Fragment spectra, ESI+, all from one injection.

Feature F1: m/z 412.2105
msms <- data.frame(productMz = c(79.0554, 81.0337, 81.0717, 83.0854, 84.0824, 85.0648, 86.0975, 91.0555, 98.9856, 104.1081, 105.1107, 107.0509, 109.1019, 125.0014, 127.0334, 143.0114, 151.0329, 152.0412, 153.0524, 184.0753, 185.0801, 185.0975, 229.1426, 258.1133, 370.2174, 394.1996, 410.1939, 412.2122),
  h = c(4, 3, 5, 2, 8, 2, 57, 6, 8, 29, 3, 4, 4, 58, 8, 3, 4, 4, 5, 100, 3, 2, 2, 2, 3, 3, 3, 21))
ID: Tentatively the lipid LPC 9:1;O (C17H34NO8P, [M+H]+). RT = 151 s.
Assigned peaks: 412.2122 = precursor; 184.0753 = C5H15NO4P+; 125.0014 = C2H6O4P+; 107.0509 = C7H7O+; 104.1081 = C5H14NO+; 98.9856 = H4O4P+; 91.0555 = C7H7+; 86.0975 = C5H12N+; 84.0824 = C5H10N+; 81.0717 = C6H9+; 79.0554 = C6H7+

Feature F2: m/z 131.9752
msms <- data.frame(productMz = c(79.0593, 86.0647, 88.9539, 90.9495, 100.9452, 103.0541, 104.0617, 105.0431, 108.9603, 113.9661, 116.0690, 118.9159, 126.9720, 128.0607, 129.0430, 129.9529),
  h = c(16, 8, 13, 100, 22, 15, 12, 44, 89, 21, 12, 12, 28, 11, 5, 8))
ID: Reads as inorganic or metal-containing ion. A better scan would help confirm this. RT = 152 s

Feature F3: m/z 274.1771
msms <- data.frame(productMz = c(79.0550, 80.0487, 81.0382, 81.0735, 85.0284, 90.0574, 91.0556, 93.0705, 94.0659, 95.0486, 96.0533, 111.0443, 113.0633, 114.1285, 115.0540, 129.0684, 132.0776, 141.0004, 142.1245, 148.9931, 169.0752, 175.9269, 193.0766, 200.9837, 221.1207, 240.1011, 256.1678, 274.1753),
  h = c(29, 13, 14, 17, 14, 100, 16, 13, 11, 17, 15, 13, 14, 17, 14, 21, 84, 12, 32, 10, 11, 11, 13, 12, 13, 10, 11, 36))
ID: Tentative composition C12H24N3O4+. A better scan would help confirm this. RT = 154 s.
Assigned peaks: 256.1678 = C12H22N3O3+ (H2O lost); 142.1245 = C8H16NO+; 132.0776 = C4H10N3O2+; 129.0684 = C5H9N2O2+; 115.0540 = C9H7+; 114.1285 = C7H16N+; 111.0443 = C6H7O2+; 94.0659 = C6H8N+; 93.0705 = C7H9+; 91.0556 = C7H7+; 90.0574 = C3H8NO2+; 85.0284 = C4H5O2+; 80.0487 = C5H6N+; 79.0550 = C6H7+

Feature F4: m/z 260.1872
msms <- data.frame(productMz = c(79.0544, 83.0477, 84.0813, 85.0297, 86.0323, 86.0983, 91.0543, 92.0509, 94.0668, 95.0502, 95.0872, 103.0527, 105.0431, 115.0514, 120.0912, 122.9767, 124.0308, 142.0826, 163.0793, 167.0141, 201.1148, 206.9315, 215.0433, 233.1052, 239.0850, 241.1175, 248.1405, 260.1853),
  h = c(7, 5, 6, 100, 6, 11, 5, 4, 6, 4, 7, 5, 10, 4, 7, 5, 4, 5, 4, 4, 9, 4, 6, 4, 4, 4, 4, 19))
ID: Tentative composition C13H26NO4+. RT = 154 s.
Assigned peaks: 260.1853 = precursor; 201.1148 = C10H17O4+ (C3H9N lost); 95.0872 = C7H11+; 95.0502 = C6H7O+; 94.0668 = C6H8N+; 91.0543 = C7H7+; 86.0983 = C5H12N+; 85.0297 = C4H5O2+; 84.0813 = C5H10N+; 79.0544 = C6H7+

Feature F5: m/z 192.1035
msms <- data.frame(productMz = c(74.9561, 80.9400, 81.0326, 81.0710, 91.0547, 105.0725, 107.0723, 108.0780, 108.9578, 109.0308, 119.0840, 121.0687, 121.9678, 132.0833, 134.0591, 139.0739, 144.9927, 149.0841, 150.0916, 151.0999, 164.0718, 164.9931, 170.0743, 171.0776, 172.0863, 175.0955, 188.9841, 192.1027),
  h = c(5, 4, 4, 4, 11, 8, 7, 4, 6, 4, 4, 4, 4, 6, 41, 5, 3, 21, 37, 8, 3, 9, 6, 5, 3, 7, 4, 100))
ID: Tentative composition C11H14NO2+. RT = 157 s.
Assigned peaks: 192.1027 = precursor; 164.0718 = C9H10NO2+ (C2H4 lost); 150.0916 = C9H12NO+ (C2H2O lost); 132.0833 = C9H10N+ (C2H4O2 lost); 109.0308 = C6H5O2+ (C5H9N lost); 105.0725 = C8H9+ (C3H5NO2 lost); 91.0547 = C7H7+; 81.0710 = C6H9+; 81.0326 = C5H5O+

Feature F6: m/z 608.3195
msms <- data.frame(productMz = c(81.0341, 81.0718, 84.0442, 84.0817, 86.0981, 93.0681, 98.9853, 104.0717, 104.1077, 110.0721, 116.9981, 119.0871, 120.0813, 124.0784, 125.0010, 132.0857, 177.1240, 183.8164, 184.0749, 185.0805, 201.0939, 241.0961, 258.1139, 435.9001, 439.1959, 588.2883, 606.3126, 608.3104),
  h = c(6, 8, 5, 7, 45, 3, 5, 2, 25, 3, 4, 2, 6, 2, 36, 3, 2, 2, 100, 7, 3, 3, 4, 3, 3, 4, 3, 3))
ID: Tentative composition C28H51NO11P+. A better scan would help confirm this. RT = 162 s.
Assigned peaks: 184.0749 = C5H15NO4P+; 125.0010 = C2H6O4P+; 120.0813 = C8H10N+; 104.1077 = C5H14NO+; 98.9853 = H4O4P+; 86.0981 = C5H12N+; 84.0817 = C5H10N+; 84.0442 = C4H6NO+; 81.0718 = C6H9+; 81.0341 = C5H5O+
Ranked candidates for C28H50NO11P [M+H]+: 2-(prostaglandin G2)-glycero-3-phosphocholine, CCCCCC(C=CC1C2CC(OO2)C1CC=CCCCC(=O)OC(CO)COP(=O)([O-])OCC[N+](C)(C)C)OO (28%); none of these (72%)

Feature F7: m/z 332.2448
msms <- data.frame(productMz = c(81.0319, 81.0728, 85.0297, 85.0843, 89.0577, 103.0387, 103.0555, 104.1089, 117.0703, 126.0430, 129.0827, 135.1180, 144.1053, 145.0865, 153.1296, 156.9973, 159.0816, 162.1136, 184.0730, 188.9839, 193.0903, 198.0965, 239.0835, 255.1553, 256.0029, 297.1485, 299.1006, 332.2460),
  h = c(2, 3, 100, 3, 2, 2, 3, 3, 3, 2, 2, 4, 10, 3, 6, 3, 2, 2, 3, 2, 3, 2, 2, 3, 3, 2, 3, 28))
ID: Tentative composition C17H34NO5+. A better scan would help confirm this. RT = 163 s.
Assigned peaks: 332.2460 = precursor; 153.1296 = C10H17O+; 135.1180 = C10H15+; 85.0297 = C4H5O2+

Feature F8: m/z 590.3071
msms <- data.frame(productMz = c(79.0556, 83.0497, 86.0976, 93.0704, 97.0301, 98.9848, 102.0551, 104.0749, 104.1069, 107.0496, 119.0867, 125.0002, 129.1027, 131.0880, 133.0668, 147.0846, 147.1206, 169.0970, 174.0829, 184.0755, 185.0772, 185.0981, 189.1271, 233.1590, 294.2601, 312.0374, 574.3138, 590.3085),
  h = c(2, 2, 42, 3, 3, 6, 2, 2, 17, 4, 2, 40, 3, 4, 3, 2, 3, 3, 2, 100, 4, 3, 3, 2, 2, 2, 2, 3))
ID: Tentative composition C26H50NNaO10P+. Likely class: Glycerophospholipids. This ion alone may not settle the call. RT = 164 s.
Assigned peaks: 590.3085 = precursor; 104.1069 = C5H14NO+; 86.0976 = C5H12N+

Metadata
Instrument: maXis
Study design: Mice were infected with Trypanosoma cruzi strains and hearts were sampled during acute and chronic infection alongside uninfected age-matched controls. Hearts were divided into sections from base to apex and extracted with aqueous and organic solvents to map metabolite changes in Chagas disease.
Run type: pooled QC
Title: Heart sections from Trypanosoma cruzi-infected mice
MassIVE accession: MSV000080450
